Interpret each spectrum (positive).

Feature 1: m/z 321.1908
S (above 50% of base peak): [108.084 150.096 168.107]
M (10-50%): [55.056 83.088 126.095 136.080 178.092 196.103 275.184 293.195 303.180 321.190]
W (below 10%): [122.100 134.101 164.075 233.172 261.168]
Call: Precursor loses H2O to 303.180, CO to 293.195, CH2O2 to 275.184. RT 5.0 min.

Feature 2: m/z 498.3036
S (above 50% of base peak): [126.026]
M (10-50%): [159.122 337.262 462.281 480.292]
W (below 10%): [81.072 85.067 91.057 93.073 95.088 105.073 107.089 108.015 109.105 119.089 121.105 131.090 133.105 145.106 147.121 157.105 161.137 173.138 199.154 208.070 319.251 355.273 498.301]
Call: Precursor loses H2O to 480.292, 2 H2O to 462.281. RT 5.0 min.

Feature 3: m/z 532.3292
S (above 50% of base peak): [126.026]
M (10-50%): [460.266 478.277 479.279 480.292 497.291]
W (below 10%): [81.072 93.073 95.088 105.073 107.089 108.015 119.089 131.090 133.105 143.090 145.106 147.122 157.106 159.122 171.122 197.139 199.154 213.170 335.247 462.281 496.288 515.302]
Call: Best ion formula, uncertain: C27H50NO7S+. This ion alone may not settle the call. Some main peaks are unassigned, so the spectrum may be mixed. RT 5.1 min.

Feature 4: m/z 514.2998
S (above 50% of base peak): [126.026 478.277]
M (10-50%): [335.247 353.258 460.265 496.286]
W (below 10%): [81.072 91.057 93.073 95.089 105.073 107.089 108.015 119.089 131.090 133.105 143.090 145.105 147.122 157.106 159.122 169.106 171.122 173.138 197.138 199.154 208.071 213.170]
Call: Precursor loses H2O to 496.286, 2 H2O to 478.277, 3 H2O to 460.265. RT 5.1 min.

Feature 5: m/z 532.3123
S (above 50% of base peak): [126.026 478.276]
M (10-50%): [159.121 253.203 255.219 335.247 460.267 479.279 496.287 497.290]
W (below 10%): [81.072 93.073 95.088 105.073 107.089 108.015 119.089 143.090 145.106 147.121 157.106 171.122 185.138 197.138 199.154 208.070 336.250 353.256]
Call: Best ion formula, uncertain: C26H47N2O7S+. The selected precursor is its M+1 isotope peak. RT 5.2 min.

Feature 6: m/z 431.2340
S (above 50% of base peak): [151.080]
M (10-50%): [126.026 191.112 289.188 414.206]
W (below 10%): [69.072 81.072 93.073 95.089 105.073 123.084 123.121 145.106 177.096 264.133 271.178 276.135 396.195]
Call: Precursor loses NH3 to 414.206. Ranked ion formulas (unconfirmed): C19H35N4O5S+ (score 0.43, explains 75%). RT 5.3 min.

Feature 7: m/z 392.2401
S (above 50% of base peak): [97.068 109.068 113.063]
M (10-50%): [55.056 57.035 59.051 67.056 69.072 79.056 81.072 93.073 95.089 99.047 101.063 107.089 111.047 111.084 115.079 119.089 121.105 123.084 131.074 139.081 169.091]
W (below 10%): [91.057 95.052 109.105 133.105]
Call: Best ion formula, uncertain: C20H35NNaO5+. This ion alone may not settle the call. Some main peaks are unassigned, so the spectrum may be mixed. RT 5.5 min.

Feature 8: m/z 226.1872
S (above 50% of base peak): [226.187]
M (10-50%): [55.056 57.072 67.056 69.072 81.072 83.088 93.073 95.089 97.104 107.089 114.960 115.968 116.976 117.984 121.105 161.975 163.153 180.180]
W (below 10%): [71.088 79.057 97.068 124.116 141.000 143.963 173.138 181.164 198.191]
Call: Precursor loses CO to 198.191, CH2O2 to 180.180. RT 5.5 min.

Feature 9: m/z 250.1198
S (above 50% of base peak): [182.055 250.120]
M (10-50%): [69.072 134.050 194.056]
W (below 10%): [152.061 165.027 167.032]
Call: Precursor loses C4H8 to 194.056. Ranked ion formulas (unconfirmed): C12H16N3O3+ (score 0.36, explains 50%). RT 5.6 min.

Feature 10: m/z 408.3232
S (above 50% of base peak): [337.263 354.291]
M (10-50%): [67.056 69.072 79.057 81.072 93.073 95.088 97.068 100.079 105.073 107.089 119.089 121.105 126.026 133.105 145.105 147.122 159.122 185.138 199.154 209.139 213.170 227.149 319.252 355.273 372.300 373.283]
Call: Precursor loses H2O + NH3 to 373.283, 2 H2O to 372.300, 3 H2O to 354.291. RT 5.8 min.

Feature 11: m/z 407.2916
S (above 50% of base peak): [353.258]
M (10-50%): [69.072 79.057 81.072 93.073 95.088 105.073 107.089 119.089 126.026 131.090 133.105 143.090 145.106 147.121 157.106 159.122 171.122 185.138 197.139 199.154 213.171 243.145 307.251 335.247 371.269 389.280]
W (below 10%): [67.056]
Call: Precursor loses H2O to 389.280, 2 H2O to 371.269, 3 H2O to 353.258. RT 5.8 min.

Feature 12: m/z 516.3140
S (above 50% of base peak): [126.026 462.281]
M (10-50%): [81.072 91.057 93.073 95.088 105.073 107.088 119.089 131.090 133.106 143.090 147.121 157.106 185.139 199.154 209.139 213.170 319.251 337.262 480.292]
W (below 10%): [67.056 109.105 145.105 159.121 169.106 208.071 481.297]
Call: Precursor loses 2 H2O to 480.292, 3 H2O to 462.281. RT 5.9 min.

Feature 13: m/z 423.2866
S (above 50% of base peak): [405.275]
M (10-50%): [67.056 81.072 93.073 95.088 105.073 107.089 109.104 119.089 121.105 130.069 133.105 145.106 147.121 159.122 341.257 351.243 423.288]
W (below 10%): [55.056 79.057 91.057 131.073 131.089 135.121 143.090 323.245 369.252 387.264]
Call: Best ion formula, uncertain: C23H39N2O5+. This ion alone may not settle the call. Some main peaks are unassigned, so the spectrum may be mixed. RT 5.9 min.

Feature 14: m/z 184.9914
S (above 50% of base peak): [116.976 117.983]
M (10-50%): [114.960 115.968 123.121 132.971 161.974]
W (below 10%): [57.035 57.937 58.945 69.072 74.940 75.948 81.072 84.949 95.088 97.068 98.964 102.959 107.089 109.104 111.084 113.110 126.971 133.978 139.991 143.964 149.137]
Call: Reads as inorganic or metal-containing ion. RT 6.0 min.

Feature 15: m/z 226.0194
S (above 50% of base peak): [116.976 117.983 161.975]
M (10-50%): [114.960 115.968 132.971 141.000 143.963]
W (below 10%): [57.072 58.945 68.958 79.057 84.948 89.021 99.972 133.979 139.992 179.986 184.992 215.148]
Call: Reads as inorganic or metal-containing ion. RT 6.0 min.

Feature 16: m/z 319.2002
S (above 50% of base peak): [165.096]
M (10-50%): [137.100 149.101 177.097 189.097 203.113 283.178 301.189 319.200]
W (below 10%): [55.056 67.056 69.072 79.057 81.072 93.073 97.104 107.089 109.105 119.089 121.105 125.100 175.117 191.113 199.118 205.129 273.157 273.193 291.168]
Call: Precursor loses H2O to 301.189, 2 H2O to 283.178. RT 6.2 min.

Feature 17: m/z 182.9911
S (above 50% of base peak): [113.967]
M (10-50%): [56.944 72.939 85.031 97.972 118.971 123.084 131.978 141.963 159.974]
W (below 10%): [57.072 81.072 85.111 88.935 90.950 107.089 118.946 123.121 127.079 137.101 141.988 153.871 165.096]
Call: Reads as inorganic or metal-containing ion. RT 6.4 min.

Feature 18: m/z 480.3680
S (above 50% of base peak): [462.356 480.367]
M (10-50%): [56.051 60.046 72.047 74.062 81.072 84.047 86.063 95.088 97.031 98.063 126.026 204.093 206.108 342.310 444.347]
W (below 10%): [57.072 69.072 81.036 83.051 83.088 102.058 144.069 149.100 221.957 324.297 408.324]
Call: Precursor loses H2O to 462.356, 2 H2O to 444.347. RT 6.5 min.

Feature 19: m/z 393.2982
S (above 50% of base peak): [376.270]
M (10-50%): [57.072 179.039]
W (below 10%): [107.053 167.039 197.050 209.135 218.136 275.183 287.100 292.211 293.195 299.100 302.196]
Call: Precursor loses NH3 to 376.270. Ranked ion formulas (unconfirmed): C19H41N2O6+ (score 0.32, explains 39%). RT 6.6 min.

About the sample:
Organism or sample type: Mus musculus
Instrument: Q Exactive
Title: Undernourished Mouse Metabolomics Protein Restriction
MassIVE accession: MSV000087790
